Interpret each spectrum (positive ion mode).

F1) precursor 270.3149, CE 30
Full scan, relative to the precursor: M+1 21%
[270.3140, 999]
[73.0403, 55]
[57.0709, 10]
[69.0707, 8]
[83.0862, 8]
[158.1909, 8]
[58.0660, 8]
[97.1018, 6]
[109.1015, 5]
Small ions: 158.1909 C10H24N+. Formula: undetermined. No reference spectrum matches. RT = 857 s

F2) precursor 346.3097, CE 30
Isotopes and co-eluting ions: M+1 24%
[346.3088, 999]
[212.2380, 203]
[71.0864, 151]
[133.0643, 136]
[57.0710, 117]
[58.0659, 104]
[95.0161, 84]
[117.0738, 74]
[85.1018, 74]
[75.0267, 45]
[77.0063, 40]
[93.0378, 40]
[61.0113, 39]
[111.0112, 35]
Small ions: 85.1018 C6H13+. Formula: undetermined. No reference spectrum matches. RT = 859 s

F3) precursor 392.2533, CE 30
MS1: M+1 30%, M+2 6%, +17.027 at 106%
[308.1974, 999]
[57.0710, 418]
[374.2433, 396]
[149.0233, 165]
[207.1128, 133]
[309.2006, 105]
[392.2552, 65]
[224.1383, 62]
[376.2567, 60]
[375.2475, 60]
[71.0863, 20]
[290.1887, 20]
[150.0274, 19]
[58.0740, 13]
Likely formula C21H33N3O4 ([M+H]+, ion C21H34N3O4+). This scan alone may not settle the call. (p = 0.81). RT = 859 s.
Peak formulas, by exact mass: 57.0710 C4H9+; 149.0233 C8H5O3+; 207.1128 C11H15N2O2+; 308.1974 C16H26N3O3+; 392.2552 C21H34N3O4+ (precursor)
Ranked candidates for C21H33N3O4 [M+H]+: CC(C)(C)C(=O)Nc1cc(NC(=O)C(C)(C)C)c(O)c(NC(=O)C(C)(C)C)c1 (in silico): 0.16; other: 0.84

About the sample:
Sample origin: Homo sapiens
MS platform: Agilent 6545 QTOF
Extract: 80% methanol
Strain: MDA-MB-231
Material: breast cancer cells
Genotype: control (empty vector)
Sample: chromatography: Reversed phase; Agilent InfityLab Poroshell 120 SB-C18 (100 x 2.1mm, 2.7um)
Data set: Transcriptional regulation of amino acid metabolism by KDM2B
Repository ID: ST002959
